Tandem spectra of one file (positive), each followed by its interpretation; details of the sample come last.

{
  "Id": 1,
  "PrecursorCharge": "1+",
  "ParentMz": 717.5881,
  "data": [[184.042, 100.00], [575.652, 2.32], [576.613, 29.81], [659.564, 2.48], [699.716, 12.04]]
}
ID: Ion formula probably C40H82N2O6P+. A better scan would help confirm this. RT = 53.0 min

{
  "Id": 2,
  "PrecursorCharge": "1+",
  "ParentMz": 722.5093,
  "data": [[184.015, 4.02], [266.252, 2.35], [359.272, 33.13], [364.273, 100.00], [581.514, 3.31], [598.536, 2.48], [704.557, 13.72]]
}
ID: The ion is C41H73NO7P+. Class: Glycerophospholipids. A better scan would help confirm this. RT = 53.2 min

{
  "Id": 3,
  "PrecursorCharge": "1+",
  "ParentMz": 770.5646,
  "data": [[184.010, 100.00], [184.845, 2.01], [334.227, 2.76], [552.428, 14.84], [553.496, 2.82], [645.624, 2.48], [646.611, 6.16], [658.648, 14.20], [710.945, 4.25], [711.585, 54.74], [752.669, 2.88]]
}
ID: Ion formula probably C43H81NO8P+. A better scan would help confirm this. RT = 51.8 min

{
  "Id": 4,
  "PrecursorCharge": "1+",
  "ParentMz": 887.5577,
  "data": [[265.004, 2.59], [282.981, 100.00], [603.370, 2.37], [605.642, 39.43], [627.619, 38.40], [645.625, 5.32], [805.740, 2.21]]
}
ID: Ion formula probably C45H85NaO13P+. A better scan would help confirm this. RT = 52.9 min

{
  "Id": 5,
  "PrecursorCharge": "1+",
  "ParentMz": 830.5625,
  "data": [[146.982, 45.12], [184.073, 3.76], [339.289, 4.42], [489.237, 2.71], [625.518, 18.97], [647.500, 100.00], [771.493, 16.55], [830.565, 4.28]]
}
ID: Likely formula C46H82NO8P ([M+Na]+, ion C46H82NNaO8P+). Class: Glycerophospholipids. RT = 53.4 min.
Peak formulas, by exact mass: m/z 830.565 precursor; m/z 771.493 C43H73NaO8P+ (loss of C3H9N); m/z 339.289 C21H39O3+; m/z 146.982 C2H5NaO4P+

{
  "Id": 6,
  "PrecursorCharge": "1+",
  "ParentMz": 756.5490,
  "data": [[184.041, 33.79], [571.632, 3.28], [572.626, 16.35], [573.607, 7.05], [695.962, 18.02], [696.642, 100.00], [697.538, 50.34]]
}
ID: Ion formula probably C42H79NO8P+. A better scan would help confirm this. Some main peaks are unassigned, so the spectrum may be mixed. RT = 51.7 min

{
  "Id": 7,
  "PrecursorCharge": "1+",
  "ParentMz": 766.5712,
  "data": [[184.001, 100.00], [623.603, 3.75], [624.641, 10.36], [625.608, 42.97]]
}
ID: A weak lead: PC 36:3, C44H82NO8P, [M+H-H2O]+. A better scan would help confirm this. RT = 52.8 min.
Peak formulas, by exact mass: m/z 184.001 C3H7NO6P+

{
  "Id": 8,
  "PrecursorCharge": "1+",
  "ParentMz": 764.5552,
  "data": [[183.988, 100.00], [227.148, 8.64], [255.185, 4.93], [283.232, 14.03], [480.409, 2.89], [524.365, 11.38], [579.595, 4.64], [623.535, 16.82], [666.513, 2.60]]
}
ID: Ion formula probably C44H79NO7P+. A better scan would help confirm this. RT = 52.2 min

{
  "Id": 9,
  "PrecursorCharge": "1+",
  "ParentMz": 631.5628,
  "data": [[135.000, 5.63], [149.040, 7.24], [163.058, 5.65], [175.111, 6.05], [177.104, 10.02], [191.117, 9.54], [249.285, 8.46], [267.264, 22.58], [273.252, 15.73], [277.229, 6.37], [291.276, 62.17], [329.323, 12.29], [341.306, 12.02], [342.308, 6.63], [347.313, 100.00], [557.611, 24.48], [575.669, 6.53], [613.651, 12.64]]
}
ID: The ion is C41H75O4+. A better scan would help confirm this. RT = 53.5 min

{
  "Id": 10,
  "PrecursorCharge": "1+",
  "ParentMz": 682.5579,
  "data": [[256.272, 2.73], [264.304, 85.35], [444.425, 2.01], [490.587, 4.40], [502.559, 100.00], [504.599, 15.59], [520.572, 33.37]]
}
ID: Reads as inorganic or metal-containing ion. A better scan would help confirm this. RT = 52.3 min

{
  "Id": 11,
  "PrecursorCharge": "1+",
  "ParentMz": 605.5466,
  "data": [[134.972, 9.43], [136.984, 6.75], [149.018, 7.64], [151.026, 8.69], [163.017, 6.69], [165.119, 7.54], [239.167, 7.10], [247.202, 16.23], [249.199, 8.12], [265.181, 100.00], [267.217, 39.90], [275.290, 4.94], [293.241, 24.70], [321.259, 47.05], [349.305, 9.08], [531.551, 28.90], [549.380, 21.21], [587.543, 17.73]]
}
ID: Ion formula probably C39H73O4+. RT = 52.6 min

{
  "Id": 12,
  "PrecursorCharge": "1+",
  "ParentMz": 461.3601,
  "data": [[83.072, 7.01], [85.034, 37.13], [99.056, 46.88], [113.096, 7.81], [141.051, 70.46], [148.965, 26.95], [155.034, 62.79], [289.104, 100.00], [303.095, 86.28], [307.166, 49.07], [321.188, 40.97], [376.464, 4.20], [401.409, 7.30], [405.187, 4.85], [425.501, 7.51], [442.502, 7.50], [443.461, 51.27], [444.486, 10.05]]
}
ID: The ion is C29H49O4+. A better scan would help confirm this. Some main peaks are unassigned, so the spectrum may be mixed. RT = 51.9 min

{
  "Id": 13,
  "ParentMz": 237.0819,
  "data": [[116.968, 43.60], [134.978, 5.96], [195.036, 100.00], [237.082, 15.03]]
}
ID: Likely calcium adduct ion: CaC8H21O3S+. RT = 53.5 min

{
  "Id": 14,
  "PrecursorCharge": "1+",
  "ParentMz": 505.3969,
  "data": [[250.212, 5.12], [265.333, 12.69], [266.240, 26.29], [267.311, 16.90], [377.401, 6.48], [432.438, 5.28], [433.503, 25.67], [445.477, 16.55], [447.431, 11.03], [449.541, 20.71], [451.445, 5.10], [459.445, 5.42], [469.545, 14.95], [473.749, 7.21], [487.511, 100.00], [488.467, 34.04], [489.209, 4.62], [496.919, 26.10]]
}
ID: Ion formula probably C30H53N2O4+. A better scan would help confirm this. RT = 52.3 min

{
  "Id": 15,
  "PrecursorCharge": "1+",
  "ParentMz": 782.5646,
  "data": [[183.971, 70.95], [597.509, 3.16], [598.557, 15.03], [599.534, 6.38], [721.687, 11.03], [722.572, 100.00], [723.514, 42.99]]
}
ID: Ion formula probably C44H81NO8P+. RT = 52.5 min

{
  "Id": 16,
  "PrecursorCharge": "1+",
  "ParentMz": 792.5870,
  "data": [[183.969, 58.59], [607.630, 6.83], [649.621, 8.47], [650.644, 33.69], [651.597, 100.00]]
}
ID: Ion formula probably C46H83NO7P+. Class: Glycerophospholipids. A better scan would help confirm this. RT = 53.4 min

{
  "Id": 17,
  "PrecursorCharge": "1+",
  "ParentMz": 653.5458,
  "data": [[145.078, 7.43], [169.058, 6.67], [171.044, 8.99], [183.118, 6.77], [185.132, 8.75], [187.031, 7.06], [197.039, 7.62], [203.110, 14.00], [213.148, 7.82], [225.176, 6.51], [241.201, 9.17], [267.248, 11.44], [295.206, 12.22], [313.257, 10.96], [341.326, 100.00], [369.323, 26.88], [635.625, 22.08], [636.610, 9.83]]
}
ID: The ion is C43H73O4+. A better scan would help confirm this. Some main peaks are unassigned, so the spectrum may be mixed. RT = 52.1 min

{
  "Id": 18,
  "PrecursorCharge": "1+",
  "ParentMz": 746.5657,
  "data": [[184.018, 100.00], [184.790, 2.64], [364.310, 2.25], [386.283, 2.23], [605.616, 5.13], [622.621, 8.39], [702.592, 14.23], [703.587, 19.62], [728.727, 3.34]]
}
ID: Ion formula probably C41H81NO8P+. A better scan would help confirm this. Some main peaks are unassigned, so the spectrum may be mixed. RT = 53.2 min

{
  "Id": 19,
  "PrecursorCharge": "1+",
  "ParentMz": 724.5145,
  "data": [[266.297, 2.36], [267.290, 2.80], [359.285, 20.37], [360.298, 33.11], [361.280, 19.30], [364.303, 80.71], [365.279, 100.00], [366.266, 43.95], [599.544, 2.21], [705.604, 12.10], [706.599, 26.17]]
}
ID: Ion formula probably C41H73NO7P+. What was isolated is the M+2 isotope of that ion. RT = 53.3 min

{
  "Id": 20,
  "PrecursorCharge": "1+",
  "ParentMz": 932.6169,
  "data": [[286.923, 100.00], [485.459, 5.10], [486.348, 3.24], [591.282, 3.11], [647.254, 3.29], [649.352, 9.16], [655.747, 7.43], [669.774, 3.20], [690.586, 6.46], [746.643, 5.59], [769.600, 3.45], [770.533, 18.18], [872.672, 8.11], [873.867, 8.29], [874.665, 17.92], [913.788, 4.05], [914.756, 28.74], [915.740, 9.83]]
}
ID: Ion formula probably C49H91NO13P+. Some main peaks are unassigned, so the spectrum may be mixed. RT = 52.8 min

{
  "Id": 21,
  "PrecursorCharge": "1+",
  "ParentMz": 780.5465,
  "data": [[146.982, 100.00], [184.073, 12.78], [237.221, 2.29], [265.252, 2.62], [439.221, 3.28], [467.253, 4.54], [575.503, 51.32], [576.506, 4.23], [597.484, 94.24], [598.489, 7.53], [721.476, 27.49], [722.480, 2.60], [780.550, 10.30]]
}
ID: Likely formula C42H80NO8P ([M+Na]+, ion C42H80NNaO8P+). Class: Glycerophospholipids. RT = 52.5 min.
Peak formulas, by exact mass: m/z 780.550 precursor; m/z 721.476 C39H71NaO8P+ (loss of C3H9N); m/z 467.253 C23H41NaO6P+; m/z 146.982 C2H5NaO4P+

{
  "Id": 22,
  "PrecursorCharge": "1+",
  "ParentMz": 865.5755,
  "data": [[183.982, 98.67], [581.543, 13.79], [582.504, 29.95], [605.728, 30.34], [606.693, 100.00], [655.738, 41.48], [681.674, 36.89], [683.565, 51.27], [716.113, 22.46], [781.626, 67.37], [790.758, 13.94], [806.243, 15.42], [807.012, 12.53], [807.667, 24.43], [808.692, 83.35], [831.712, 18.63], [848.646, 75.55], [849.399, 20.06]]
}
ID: Ion formula probably C45H86O13P+. Another ion of the same compound would help confirm this. Some main peaks are unassigned, so the spectrum may be mixed. RT = 53.0 min

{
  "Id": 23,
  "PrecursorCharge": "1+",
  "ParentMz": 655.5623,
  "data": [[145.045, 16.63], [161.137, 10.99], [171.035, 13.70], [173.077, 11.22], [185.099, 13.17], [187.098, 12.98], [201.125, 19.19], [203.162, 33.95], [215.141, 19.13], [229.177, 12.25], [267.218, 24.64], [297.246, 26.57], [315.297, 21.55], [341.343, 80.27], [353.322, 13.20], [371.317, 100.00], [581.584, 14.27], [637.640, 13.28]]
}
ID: The ion is C43H75O4+. A better scan would help confirm this. RT = 52.8 min

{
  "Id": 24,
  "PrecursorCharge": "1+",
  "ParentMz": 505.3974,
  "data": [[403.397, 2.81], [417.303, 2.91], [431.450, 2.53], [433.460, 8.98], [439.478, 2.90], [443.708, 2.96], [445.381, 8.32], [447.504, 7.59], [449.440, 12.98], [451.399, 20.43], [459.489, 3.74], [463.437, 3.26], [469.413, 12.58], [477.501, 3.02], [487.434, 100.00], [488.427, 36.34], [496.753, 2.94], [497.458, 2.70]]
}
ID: Ion formula probably C30H53N2O4+. A better scan would help confirm this. RT = 53.4 min

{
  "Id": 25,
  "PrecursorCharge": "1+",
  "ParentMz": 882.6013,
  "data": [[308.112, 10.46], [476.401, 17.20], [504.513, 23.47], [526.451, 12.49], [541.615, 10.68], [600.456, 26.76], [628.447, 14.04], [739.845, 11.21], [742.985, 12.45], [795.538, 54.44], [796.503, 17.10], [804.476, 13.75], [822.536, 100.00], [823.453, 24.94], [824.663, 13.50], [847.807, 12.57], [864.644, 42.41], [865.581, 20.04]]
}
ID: Ion formula probably C45H89NO13P+. Another ion of the same compound would help confirm this. RT = 52.7 min

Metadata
Source: Homo sapiens
Instrument: LTQ Orbitrap Velos
Preparation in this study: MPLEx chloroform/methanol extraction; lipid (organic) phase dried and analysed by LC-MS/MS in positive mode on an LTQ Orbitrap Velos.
Treatment: MERS-CoV delta35 mutant infection
Material: Calu-3 2B4 cells
Time: 18 hours
Method: lipidomics, positive mode
Project: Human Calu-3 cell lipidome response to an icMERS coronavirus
